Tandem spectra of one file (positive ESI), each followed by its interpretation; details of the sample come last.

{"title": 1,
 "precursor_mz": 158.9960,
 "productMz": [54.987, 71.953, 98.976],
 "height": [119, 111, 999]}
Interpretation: Likely inorganic or metal-containing ion. Confidence 0.80. It comes off at 0.1 min.

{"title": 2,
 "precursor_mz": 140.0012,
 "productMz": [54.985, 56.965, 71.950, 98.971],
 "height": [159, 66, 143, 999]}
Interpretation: Likely inorganic or metal-containing ion. Confidence 0.80. It comes off at 0.1 min.

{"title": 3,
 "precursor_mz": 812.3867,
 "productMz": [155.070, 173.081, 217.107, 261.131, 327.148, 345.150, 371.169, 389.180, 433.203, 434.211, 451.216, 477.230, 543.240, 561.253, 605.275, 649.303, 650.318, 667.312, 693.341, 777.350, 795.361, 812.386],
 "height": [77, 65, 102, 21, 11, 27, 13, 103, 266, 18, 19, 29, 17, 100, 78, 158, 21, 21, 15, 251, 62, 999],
 "ann": ["C8H11O3+", "C8H13O4+", "C10H17O5+", "", "", "C23H21O3+", "C18H27O8+", "C18H29O9+", "C27H29O5+", "C30H28NO2+", "C20H35O11+", "", "", "C26H41O13+", "", "C30H49O15+ loss of C6H13NO4", "C33H48NO12+ loss of C3H14O7", "", "", "C36H57O18+ loss of H2O + NH3", "C36H59O19+ loss of NH3", "C36H62NO19+ precursor"]}
Interpretation: C36H62NO19+; most likely C36H58O19 as [M+NH4]+. No structure assigned. Confidence 0.90. It comes off at 0.4 min.
Structure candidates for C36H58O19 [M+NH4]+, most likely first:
- O=C(O)CCCCC(=O)OCCOCCOC(=O)CCCCC(=O)OCCOCCOC(=O)CCCCC(=O)OCCOCCOC(=O)CCCCC(=O)O (in silico), p=22%
- none of these, p=78%

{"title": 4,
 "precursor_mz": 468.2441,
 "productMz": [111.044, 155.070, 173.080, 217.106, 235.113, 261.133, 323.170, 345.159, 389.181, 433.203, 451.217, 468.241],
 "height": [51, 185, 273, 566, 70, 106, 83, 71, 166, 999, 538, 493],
 "ann": ["C6H7O2+", "C8H11O3+", "C8H13O4+", "C10H17O5+", "C17H15O+", "C12H21O6+", "C14H27O8+ loss of C6H11NO3", "", "C18H29O9+ loss of C2H9NO2", "", "C20H35O11+ loss of NH3", "C20H38NO11+ precursor"]}
Interpretation: C20H38NO11+; most likely C20H34O11 as [M+NH4]+. No structure assigned. Confidence 0.92. It comes off at 0.4 min.
Structure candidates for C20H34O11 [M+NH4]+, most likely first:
- O=C(O)CCCCC(=O)OCCOCCOC(=O)CCCCC(=O)OCCOCCO (in silico), p=11%
- none of these, p=89%

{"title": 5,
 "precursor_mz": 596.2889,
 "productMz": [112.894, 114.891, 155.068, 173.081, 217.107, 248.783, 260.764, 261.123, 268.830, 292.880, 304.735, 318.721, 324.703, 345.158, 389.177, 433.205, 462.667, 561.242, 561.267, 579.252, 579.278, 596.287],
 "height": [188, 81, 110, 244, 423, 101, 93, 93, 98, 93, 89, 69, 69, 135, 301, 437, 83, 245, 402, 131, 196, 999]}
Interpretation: Ranked ion formulas (unconfirmed): C34H41F3N3OS+ (score 0.28, explains 60%). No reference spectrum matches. It comes off at 0.4 min.

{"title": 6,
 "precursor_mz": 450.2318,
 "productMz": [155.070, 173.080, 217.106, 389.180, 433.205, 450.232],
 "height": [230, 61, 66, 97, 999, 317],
 "ann": ["C8H11O3+", "C8H13O4+", "C10H17O5+", "C18H29O9+ loss of C2H7NO", "C20H33O10+ loss of NH3", "C20H36NO10+ precursor"]}
Interpretation: [M+NH4]+ of C20H32O10, probably 1,4,7,14,17,20-hexaoxacyclohexacosane-8,13,21,26-tetrone, O=C1CCCCC(=O)OCCOCCOC(=O)CCCCC(=O)OCCOCCO1. Confidence 0.74. It comes off at 0.4 min.
Structure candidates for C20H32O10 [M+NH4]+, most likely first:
- 1,4,7,14,17,20-hexaoxacyclohexacosane-8,13,21,26-tetrone, O=C1CCCCC(=O)OCCOCCOC(=O)CCCCC(=O)OCCOCCO1, p=74%
- none of these, p=26%

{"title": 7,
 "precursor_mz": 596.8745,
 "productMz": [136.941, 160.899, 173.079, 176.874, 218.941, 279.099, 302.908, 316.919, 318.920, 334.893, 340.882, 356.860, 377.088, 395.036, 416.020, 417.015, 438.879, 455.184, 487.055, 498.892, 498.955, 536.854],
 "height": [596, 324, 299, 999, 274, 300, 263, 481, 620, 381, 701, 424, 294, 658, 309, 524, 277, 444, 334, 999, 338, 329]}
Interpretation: Likely inorganic or metal-containing ion. This scan alone may not settle the call. Confidence 0.78. It comes off at 0.5 min.

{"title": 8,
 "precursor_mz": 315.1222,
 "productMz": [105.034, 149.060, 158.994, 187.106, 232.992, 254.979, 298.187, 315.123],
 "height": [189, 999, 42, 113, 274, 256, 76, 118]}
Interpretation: Ranked ion formulas (unconfirmed): C18H19O5+ (score 0.34, explains 37%). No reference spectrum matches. It comes off at 0.7 min.

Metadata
Species: Homo sapiens
Treatment: electroconvulsive therapy
Time: baseline before first ECT
Method: QTOF positive mode
Clinical group: treatment-resistant depression
Material: blood plasma
Project: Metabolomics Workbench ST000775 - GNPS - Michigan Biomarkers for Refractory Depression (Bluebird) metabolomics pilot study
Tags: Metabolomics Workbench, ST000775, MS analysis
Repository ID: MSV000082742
